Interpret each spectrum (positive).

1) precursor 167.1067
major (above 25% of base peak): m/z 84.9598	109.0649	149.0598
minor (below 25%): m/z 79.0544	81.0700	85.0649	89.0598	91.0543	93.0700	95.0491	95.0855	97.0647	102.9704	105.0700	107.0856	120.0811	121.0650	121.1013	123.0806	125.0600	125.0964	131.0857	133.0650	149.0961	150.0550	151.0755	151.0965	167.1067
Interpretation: Likely formula C10H14O2 ([M+H]+, ion C10H15O2+). Confidence 0.80. Retention 69 s.
Peak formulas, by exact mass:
m/z 79.0544 C6H7+
m/z 81.0700 C6H9+
m/z 85.0649 C5H9O+
m/z 91.0543 C7H7+
m/z 93.0700 C7H9+
m/z 95.0491 C6H7O+
m/z 95.0855 C7H11+
m/z 97.0647 C6H9O+
m/z 105.0700 C8H9+
m/z 107.0856 C8H11+
m/z 109.0649 C7H9O+
m/z 121.0650 C8H9O+
m/z 121.1013 C9H13+
m/z 123.0806 C8H11O+
m/z 125.0600 C7H9O2+
m/z 125.0964 C8H13O+
m/z 131.0857 C10H11+
m/z 133.0650 C9H9O+
m/z 149.0961 C10H13O+
m/z 151.0755 C9H11O2+
m/z 167.1067 precursor

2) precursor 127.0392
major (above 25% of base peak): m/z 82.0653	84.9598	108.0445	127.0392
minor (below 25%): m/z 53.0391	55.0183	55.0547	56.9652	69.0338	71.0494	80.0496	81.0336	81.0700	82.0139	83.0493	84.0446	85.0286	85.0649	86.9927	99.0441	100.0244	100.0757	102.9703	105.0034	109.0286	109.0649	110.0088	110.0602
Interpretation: Tentative composition C6H7O3+. This scan alone may not settle the call. Retention 70 s.

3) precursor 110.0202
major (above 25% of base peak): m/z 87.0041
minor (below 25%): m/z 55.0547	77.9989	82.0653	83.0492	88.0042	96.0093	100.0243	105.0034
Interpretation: Likely magnesium adduct ion: MgC2H4N3O+. This scan alone may not settle the call. Confidence 0.89. Retention 70 s.

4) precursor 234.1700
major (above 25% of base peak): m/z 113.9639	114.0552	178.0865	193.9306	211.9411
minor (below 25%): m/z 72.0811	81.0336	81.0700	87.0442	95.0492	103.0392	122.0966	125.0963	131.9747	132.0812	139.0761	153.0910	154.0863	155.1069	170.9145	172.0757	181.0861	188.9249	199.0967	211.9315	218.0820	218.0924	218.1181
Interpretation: Tentative composition C11H24NO4+. Some main peaks are unassigned, so the spectrum may be mixed. Retention 72 s.

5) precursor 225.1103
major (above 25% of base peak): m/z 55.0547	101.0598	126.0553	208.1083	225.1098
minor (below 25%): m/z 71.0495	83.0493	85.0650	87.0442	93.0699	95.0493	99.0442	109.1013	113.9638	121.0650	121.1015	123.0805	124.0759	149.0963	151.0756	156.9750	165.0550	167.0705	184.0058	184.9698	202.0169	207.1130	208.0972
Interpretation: Tentative composition C10H18NaO4+. This scan alone may not settle the call. Retention 72 s.

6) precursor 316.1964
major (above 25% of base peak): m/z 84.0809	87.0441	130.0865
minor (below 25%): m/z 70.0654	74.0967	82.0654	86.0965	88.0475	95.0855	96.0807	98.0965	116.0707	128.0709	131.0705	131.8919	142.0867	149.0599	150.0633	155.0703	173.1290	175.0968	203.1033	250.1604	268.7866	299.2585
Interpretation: Tentative composition C12H30NO8+. Another ion of the same compound would help confirm this. Confidence 0.63. Retention 74 s.
Peak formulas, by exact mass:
m/z 70.0654 C4H8N+
m/z 74.0967 C4H12N+
m/z 82.0654 C5H8N+
m/z 84.0809 C5H10N+
m/z 86.0965 C5H12N+
m/z 87.0441 C4H7O2+
m/z 95.0855 C7H11+
m/z 96.0807 C6H10N+
m/z 98.0965 C6H12N+
m/z 116.0707 C5H10NO2+
m/z 128.0709 C6H10NO2+
m/z 130.0865 C6H12NO2+
m/z 131.0705 C6H11O3+
m/z 142.0867 C7H12NO2+
m/z 149.0599 C9H9O2+
m/z 155.0703 C8H11O3+

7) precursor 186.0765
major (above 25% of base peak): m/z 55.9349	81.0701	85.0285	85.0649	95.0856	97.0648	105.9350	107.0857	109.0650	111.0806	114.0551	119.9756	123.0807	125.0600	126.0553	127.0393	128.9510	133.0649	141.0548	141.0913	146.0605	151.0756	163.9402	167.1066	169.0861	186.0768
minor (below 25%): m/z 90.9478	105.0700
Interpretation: Tentative composition C8H12NO4+. This scan alone may not settle the call. Retention 75 s.

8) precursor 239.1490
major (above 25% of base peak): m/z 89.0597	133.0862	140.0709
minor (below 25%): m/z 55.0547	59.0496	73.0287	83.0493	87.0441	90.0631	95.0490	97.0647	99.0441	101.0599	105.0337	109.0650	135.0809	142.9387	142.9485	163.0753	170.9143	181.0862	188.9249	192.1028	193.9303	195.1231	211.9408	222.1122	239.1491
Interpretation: Likely formula C10H22O6 ([M+H]+, ion C10H23O6+). Confidence 0.82. Retention 76 s.
Peak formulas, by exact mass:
m/z 55.0547 C4H7+
m/z 59.0496 C3H7O+
m/z 73.0287 C3H5O2+
m/z 83.0493 C5H7O+
m/z 87.0441 C4H7O2+
m/z 89.0597 C4H9O2+
m/z 95.0490 C6H7O+
m/z 97.0647 C6H9O+
m/z 99.0441 C5H7O2+
m/z 101.0599 C5H9O2+
m/z 105.0337 C7H5O+
m/z 109.0650 C7H9O+
m/z 133.0862 C6H13O3+
m/z 135.0809 C9H11O+
m/z 195.1231 C8H19O5+
m/z 239.1491 precursor
Ranked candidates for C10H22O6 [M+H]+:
pentaethylene glycol, OCCOCCOCCOCCOCCO 43%
other 57%

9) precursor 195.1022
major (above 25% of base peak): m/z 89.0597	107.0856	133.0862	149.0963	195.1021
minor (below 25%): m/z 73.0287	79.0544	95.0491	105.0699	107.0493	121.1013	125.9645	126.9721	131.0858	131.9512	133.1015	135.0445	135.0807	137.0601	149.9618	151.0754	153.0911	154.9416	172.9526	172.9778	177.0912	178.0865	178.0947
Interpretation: Tentative composition C11H15O3+. This scan alone may not settle the call. Confidence 0.88. Retention 79 s.
Peak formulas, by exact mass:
m/z 73.0287 C3H5O2+
m/z 79.0544 C6H7+
m/z 95.0491 C6H7O+
m/z 105.0699 C8H9+
m/z 107.0493 C7H7O+
m/z 107.0856 C8H11+
m/z 121.1013 C9H13+
m/z 131.0858 C10H11+
m/z 133.1015 C10H13+
m/z 135.0445 C8H7O2+
m/z 135.0807 C9H11O+
m/z 137.0601 C8H9O2+
m/z 149.0963 C10H13O+
m/z 151.0754 C9H11O2+
m/z 153.0911 C9H13O2+
m/z 177.0912 C11H13O2+
m/z 195.1021 precursor

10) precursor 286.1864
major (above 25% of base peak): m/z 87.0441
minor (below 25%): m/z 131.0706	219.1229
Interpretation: Tentative composition C11H28NO7+. Confidence 0.71. Retention 79 s.
Peak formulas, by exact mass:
m/z 87.0441 C4H7O2+
m/z 131.0706 C6H11O3+
m/z 219.1229 C10H19O5+
Ranked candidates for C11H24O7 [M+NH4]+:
COC(O)COCCOCCOCCOCCO 15%
other 85%

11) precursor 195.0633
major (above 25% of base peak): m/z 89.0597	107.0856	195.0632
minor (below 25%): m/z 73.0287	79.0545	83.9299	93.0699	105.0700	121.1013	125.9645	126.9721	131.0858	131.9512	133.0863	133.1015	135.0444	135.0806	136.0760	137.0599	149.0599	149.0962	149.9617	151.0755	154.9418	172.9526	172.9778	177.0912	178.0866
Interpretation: The ion is C8H12NaO4+. Another ion of the same compound would help confirm this. Retention 80 s.

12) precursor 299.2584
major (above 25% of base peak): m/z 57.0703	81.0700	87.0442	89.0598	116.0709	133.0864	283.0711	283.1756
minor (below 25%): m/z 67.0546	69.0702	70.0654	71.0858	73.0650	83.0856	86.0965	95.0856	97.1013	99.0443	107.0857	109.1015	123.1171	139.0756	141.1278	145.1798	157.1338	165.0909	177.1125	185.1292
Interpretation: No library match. No confident formula. Small ions: 141.1278 C9H17O+, 133.0864 C6H13O3+, 123.1171 C9H15+, 109.1015 C8H13+, 99.0443 C5H7O2+, 97.1013 C7H13+, 95.0856 C7H11+, 89.0598 C4H9O2+, 87.0442 C4H7O2+, 86.0965 C5H12N+, 83.0856 C6H11+, 81.0700 C6H9+, 73.0650 C4H9O+, 71.0858 C5H11+, 70.0654 C4H8N+, 69.0702 C5H9+, 67.0546 C5H7+, 57.0703 C4H9+. Often a marker: 133.0864 (polyethylene glycol unit), 89.0598 (polyethylene glycol unit), 86.0965 (leucine or isoleucine immonium); isomers are possible. Retention 82 s.

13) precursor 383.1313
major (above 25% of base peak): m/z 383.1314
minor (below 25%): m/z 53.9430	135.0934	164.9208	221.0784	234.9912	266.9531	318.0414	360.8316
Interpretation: The ion is C16H24NaO9+. This scan alone may not settle the call. Retention 84 s.

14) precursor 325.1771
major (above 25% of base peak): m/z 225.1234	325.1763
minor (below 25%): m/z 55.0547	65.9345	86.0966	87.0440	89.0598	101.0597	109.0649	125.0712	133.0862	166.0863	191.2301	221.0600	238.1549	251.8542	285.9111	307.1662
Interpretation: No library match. No confident formula. Precursor loses H2O to 307.1662. Small ions: 133.0862 C6H13O3+, 125.0712 C6H9N2O+, 109.0649 C7H9O+, 101.0597 C5H9O2+, 89.0598 C4H9O2+, 87.0440 C4H7O2+, 86.0966 C5H12N+, 55.0547 C4H7+. Often a marker: 133.0862 (polyethylene glycol unit), 89.0598 (polyethylene glycol unit); isomers are possible. Retention 84 s.

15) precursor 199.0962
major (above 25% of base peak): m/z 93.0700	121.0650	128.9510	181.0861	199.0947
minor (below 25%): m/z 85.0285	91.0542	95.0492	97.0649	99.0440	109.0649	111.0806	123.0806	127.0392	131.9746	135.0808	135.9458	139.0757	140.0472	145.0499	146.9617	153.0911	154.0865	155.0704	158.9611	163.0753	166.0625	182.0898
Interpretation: Likely formula C10H14O4 ([M+H]+, ion C10H15O4+). Confidence 0.90. Retention 85 s.
Peak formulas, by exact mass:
m/z 85.0285 C4H5O2+
m/z 91.0542 C7H7+
m/z 93.0700 C7H9+
m/z 95.0492 C6H7O+
m/z 97.0649 C6H9O+
m/z 99.0440 C5H7O2+
m/z 109.0649 C7H9O+
m/z 111.0806 C7H11O+
m/z 121.0650 C8H9O+
m/z 123.0806 C8H11O+
m/z 127.0392 C6H7O3+
m/z 135.0808 C9H11O+
m/z 139.0757 C8H11O2+
m/z 145.0499 C6H9O4+
m/z 153.0911 C9H13O2+
m/z 155.0704 C8H11O3+
m/z 163.0753 C10H11O2+
m/z 166.0625 C9H10O3+•
m/z 181.0861 C10H13O3+
m/z 199.0947 precursor

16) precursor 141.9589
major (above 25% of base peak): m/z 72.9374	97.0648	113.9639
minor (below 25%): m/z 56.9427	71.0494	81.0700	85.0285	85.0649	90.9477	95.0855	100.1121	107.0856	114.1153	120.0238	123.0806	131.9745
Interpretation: Likely iron adduct ion: FeC3H4NO2+. Confidence 0.97. Retention 85 s.

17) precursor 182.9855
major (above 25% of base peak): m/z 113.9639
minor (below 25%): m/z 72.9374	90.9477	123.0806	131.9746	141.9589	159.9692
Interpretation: Likely inorganic or metal-containing ion. Confidence 0.80. Retention 85 s.

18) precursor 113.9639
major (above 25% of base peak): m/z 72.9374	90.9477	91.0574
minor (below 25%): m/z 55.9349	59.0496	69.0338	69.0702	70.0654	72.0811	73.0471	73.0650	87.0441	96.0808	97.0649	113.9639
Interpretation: Likely iron adduct ion: FeC2H4NO+. Confidence 0.97. Retention 86 s.

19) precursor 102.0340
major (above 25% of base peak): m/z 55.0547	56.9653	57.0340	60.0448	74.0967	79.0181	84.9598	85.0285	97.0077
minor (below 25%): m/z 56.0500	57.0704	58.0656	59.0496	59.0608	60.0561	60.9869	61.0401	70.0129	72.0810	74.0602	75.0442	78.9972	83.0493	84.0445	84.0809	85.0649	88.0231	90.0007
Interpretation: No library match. No confident formula. Retention 87 s.

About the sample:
Species: Homo sapiens
Acquired on: Q Exactive
Study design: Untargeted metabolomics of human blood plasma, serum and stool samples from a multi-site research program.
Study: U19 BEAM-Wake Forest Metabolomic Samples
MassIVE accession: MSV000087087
